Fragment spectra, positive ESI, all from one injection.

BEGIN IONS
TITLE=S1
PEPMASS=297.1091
137.0599 29 C8H9O2+
149.0598 30 C9H9O2+
161.0598 41 C10H9O2+
177.0543 43 C10H9O3+
191.0338 31 C10H7O4+
205.0494 99 C11H9O4+
233.0429 67 C12H9O5+
233.0958 85
234.0775 33 C12H12NO4+
235.1094 37 C12H15N2O3+
251.0535 77 C12H11O6+
251.1043 99 C12H15N2O4+
252.0880 31 C12H14NO5+
261.0437 33
261.0871 146 C13H13N2O4+
261.1230 78
262.0712 33 C13H12NO5+
279.0581 78
279.0983 533 C13H15N2O5+
279.1346 115
280.0812 45 C13H14NO6+
297.1091 999 C13H17N2O6+ precursor
END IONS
C13H17N2O6+; most likely C13H16N2O6 as [M+H]+. No structure assigned. Confidence 0.83. Retention 136 s.

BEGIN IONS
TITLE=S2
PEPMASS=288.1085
139.0752 214 C8H11O2+
147.0807 176 C10H11O+
163.0751 232 C10H11O2+
165.0914 190 C10H13O2+
175.0754 165 C11H11O2+
179.0701 240 C10H11O3+
189.0910 237
193.0858 164 C11H13O3+
207.0653 470 C11H11O4+
207.1020 411
217.0862 348
224.0909 208 C11H14NO4+
225.0759 680 C11H13O5+
235.0611 322 C12H11O5+
235.0967 738
242.1020 186 C11H16NO5+
252.0884 220 C12H14NO5+
253.0712 895 C12H13O6+
253.1075 999
270.0981 449 C12H16NO6+
271.0817 892 C12H15O7+
271.1178 603
END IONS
The ion is C12H18NO7+. Confidence 0.91. Retention 167 s.

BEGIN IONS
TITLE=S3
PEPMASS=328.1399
59.0494 191 C3H7O+
73.0285 72 C3H5O2+
89.0599 447 C4H9O2+
117.0548 999 C5H9O3+
133.0860 219 C6H13O3+
161.0810 75 C7H13O4+
177.1122 68 C8H17O4+
203.1061 57 C13H15O2+
205.0864 71 C12H13O3+
219.1017 87 C13H15O3+
229.0860 66 C14H13O3+
247.0969 178 C14H15O4+
265.1068 180 C14H17O5+
275.0921 154 C15H15O5+
275.1282 96
283.1753 59
293.1027 400 C15H17O6+
293.1383 112
310.1313 71 C15H20NO6+
311.1136 357 C15H19O7+
311.1729 184
328.1406 136 C15H22NO7+ precursor
END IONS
C15H22NO7+; most likely C15H18O7 as [M+NH4]+. No structure assigned. Confidence 0.87. Retention 200 s.

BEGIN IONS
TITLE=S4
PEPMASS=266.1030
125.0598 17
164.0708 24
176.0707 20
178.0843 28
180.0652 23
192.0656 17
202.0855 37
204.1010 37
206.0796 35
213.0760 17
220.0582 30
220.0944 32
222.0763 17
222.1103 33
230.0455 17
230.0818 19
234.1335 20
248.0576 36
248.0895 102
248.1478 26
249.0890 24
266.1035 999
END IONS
The ion is C13H16NO5+. Retention 127 s.

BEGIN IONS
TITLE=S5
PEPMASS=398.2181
74.0965 999
89.0599 248 C4H9O2+
97.0652 159 C6H9O+
99.0444 528 C5H7O2+
101.0603 165 C5H9O2+
115.0757 156 C6H11O2+
123.0807 178 C8H11O+
130.1591 703
271.1691 142 C18H23O2+
299.1645 158 C19H23O3+
303.1592 135 C18H23O4+
317.1386 168 C18H21O5+
317.1754 365 C19H25O4+
327.1599 157 C20H23O4+
335.1488 151 C18H23O6+
335.1855 269 C19H27O5+
345.1701 551 C20H25O5+
363.1427 300
363.1807 865 C20H27O6+
381.1528 269
381.1916 432 C20H29O7+
398.2182 136 C20H32NO7+ precursor
END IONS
Tentative composition C20H32NO7+. Confidence 0.88. Retention 300 s.

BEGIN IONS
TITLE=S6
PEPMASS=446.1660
59.0494 37
87.0443 292 C4H7O2+
89.0599 780 C4H9O2+
103.0393 999 C4H7O3+
103.0755 34
121.0859 33
130.1591 32
131.0703 123 C6H11O3+
133.0859 517 C6H13O3+
147.0653 96 C6H11O4+
163.0963 26
175.0965 68 C8H15O4+
177.1120 146 C8H17O4+
191.0912 54 C8H15O5+
207.1228 36
221.1384 33
235.1174 65 C10H19O6+
347.1114 33
365.1221 42 C18H21O8+
393.1154 53 C19H21O9+
411.1274 51 C19H23O10+
429.2324 202
END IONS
C19H28NO11+; most likely C19H24O11 as [M+NH4]+. No structure assigned. Confidence 0.87. Retention 200 s.

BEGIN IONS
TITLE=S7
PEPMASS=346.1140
175.0753 166 C11H11O2+
191.0701 168 C11H11O3+
193.0853 149 C11H13O3+
205.0859 240 C12H13O3+
219.0660 257 C12H11O4+
219.1021 211 C13H15O3+
221.0814 188 C12H13O4+
237.0761 220 C12H13O5+
247.0604 264 C13H11O5+
247.0967 412
251.0914 198 C13H15O5+
265.0714 584 C13H13O6+
265.1075 475
275.0919 304
283.0821 521 C13H15O7+
283.1178 214
293.0664 475 C14H13O7+
293.1026 687
311.0767 951 C14H15O8+
311.1134 999
329.0873 593 C14H17O9+
329.1240 393
END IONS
C14H20NO9+; most likely C14H16O9 as [M+NH4]+. No structure assigned. Confidence 0.99. Retention 171 s.

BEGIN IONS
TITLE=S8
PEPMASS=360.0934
128.0709 127
189.0549 123 C11H9O3+
205.0500 126 C11H9O4+
233.0446 228 C12H9O5+
233.0816 122 C13H13O4+
235.0609 151 C12H11O5+
251.0547 162 C12H11O6+
261.0401 312 C13H9O6+
261.0750 192
279.0507 480 C13H11O7+
279.0869 321
289.0352 132 C14H9O7+
289.0714 188
297.0610 375 C13H13O8+
297.0975 184
307.0458 566 C14H11O8+
307.0823 466
324.0731 160 C14H14NO8+
325.0561 999 C14H13O9+
325.0933 575
343.0663 488 C14H15O10+
343.1036 286
END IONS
C14H18NO10+; most likely C14H14O10 as [M+NH4]+. No structure assigned. Confidence 0.85. Retention 140 s.

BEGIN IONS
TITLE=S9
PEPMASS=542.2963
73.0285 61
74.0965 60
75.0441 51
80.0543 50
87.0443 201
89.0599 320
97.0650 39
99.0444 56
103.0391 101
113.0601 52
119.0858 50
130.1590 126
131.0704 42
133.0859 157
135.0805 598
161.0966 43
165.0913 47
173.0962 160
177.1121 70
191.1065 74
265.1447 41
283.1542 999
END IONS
Tentative formulas, best first: C27H44NO10+ (score 0.21, explains 97%). Low-mass fragments fit 130.1590 C8H20N+, 119.0858 C9H11+, 103.0391 C4H7O3+, 89.0599 C4H9O2+, 87.0443 C4H7O2+, 75.0441 C3H7O2+, 74.0965 C4H12N+, 73.0285 C3H5O2+. Retention 272 s.

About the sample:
Study organism: Cyanobacteria
Acquired on: Q Exactive
Study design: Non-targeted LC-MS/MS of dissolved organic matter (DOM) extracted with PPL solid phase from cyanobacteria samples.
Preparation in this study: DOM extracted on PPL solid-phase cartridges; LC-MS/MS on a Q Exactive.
Extract: PPL solid phase extraction
Material: dissolved organic matter PPL extract
Dataset: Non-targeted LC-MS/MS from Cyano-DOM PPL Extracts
